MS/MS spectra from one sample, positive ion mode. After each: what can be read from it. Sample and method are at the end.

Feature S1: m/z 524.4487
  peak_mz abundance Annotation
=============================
 119.0881         6
 121.0969         5
 133.0853        14
 134.0843         6
 161.1184         6
 177.1086        20
 195.1203        19 C8H19O5+
 203.0730         6
 205.0896         5
 221.1356         6
 241.1905         6
 265.1643        10 C12H25O6+
 283.1763        22
 313.3072        10
 398.7534         5
 507.4228       100 C28H59O7+ loss of NH3
 508.3759         7
 508.4262        41
 509.4349        11
 510.4160         8
 522.2175        10
 524.4500        47 precursor
What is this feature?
C28H62NO7+; most likely C28H58O7 as [M+NH4]+. No structure assigned. This scan alone may not settle the call. RT 8.0 min.
Ranked candidates for C28H58O7 [M+NH4]+: CCCCCCCCCCCCCCCCOCCOCCOCCOCCOCCOCCO, p=23% | something else, p=77%

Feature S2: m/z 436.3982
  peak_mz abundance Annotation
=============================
  95.0892         2
 107.0876         2
 133.0849        13
 141.1616         2
 151.0949         4
 157.1060         2
 169.1904         3
 177.1121        11
 178.1129         3
 195.1204        37 C8H19O5+
 196.1234         3
 225.2586         3
 313.3069         4
 357.3427         3
 391.3402         2
 419.3712       100 C24H51O5+ loss of NH3
 420.3732        30
 421.3784         6
Annotation?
Tentatively 2-[2-[2-(2-hexadecoxyethoxy)ethoxy]ethoxy]ethanol, CCCCCCCCCCCCCCCCOCCOCCOCCOCCO or a related isomer (C24H50O5, [M+NH4]+). RT 8.0 min.
Ranked candidates for C24H50O5 [M+NH4]+: 2-[2-[2-(2-hexadecoxyethoxy)ethoxy]ethoxy]ethanol, CCCCCCCCCCCCCCCCOCCOCCOCCOCCO, p=52% | something else, p=48%

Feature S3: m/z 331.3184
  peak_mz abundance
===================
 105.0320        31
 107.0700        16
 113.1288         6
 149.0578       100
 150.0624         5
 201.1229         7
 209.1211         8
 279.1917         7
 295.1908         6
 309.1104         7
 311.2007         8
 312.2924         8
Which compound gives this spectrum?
Tentative composition C20H43O3+. This scan alone may not settle the call. Much of the strong signal is not assigned to this ion. RT 8.1 min.

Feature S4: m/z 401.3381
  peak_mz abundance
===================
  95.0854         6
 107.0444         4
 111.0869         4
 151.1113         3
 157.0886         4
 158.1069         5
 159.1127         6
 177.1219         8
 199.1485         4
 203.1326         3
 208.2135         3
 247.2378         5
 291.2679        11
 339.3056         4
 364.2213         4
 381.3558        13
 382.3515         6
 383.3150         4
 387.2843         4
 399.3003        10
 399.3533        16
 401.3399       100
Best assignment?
The ion is C27H45O2+. This scan alone may not settle the call. RT 8.2 min.

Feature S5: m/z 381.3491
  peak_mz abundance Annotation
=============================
 105.0682        13   C8H9+
 107.0856         6  C8H11+
 109.0998         6  C8H13+
 117.0719         5
 121.1027         5
 129.0701         6  C10H9+
 131.0848         6 C10H11+
 133.0999         9 C10H13+
 145.1002        14 C11H13+
 148.1177         5
 159.1172        18 C12H15+
 168.0817         5
 173.1298        13 C13H17+
 175.1500         5
 209.1843         6
 213.1655         5
 233.2215         7
 241.1949         9 C18H25+
 255.2101         9 C19H27+
 287.2720         9 C21H35+ loss of C7H10
 315.3064        13 C23H39+ loss of C5H6
 381.3503       100 precursor
What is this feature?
Tentative composition C28H45+. This scan alone may not settle the call. RT 8.2 min.
Ranked candidates for C28H44 [M+H]+: C=C(CCC(C)C1CCC2C3CC=C4C=CCCC4(C)C3CCC12C)C(C)C, p=10% | CC(C)C(C)CCC(C)C1CCC2C3C=CC4=CC=CCC4(C)C3CCC12C, p=4% | CC(C)CCCC(C)C1CCC2C3=CC=C4C=CCCC4(C)C3(C)CCC21C, p=3% | something else, p=83%

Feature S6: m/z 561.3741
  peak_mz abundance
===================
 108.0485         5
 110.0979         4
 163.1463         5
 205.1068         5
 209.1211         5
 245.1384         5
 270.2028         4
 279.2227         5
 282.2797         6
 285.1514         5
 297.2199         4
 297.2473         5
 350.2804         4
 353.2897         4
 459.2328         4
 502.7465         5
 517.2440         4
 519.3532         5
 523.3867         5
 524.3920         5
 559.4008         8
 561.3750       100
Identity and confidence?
Tentative composition C31H54NaO7+. Another ion of the same compound would help confirm this. RT 8.2 min.

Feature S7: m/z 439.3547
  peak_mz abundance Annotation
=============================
  91.0523         2   C7H7+
  95.0859         3  C7H11+
 105.0698         5   C8H9+
 107.0848         4  C8H11+
 109.0621         2
 109.1000         4  C8H13+
 123.1156         2  C9H15+
 133.1003         3 C10H13+
 135.0800         3 C9H11O+
 135.1172         2 C10H15+
 142.0746         2
 147.1150         4 C11H15+
 149.0957         5 C10H13O+
 150.0980         6
 159.1171         3 C12H15+
 175.1080         2
 185.1344         2
 189.1626         2 C14H21+
 231.1706         2 C16H23O+
 239.1460         4
 273.1850         2 C18H25O2+
 439.3552       100 precursor
What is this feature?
Tentative composition C30H47O2+. RT 8.3 min.

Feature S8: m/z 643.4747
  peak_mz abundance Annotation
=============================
  97.0986        19
 109.1030        16
 125.0957        18 C8H13O+
 227.1245        50 C12H19O4+
 245.1365        31 C12H21O5+
 293.2044        19
 295.1942        20
 313.1995        14 C17H29O5+
 313.2722        49 C19H37O3+
 314.2734        18
 369.2269        86 C20H33O6+
 370.2265        28
 387.2372        68 C20H35O7+
 388.2373        27
 455.3678        74 C27H51O5+
 456.3692        22
 467.3713        26 C28H51O5+
 483.3628        44 C28H51O6+
 484.3665        27
 625.4641       100 C36H65O8+ loss of H2O
 626.4692        33
 627.4619        25
Identity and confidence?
Tentative composition C36H67O9+. RT 8.3 min.

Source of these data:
Source: Homo sapiens
MS platform: maXis
Preparation in this study: Skin swab extracts analysed by LC-MS/MS on a Bruker maXis qTOF; reference samples (standards, microbial cultures) run in the same way.
Material: skin swab
Title: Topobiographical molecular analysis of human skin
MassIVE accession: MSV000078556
